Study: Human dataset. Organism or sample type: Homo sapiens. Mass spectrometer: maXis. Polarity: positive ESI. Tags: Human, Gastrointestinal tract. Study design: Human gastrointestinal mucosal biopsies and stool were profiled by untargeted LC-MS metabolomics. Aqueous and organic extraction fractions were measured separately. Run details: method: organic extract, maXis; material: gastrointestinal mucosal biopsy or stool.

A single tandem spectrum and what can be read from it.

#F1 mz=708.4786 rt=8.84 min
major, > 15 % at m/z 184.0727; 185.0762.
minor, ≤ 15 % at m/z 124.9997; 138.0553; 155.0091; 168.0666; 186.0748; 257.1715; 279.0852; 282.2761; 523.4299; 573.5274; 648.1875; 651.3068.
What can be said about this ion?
Probably PC 28:1;O2, C36H71NO10P, as [M]+.
Fragment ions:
m/z 184.0727 C5H15NO4P+
m/z 168.0666 C8H10NO3+
m/z 155.0091 C3H8O5P+
m/z 138.0553 C7H8NO2+
m/z 124.9997 C2H6O4P+
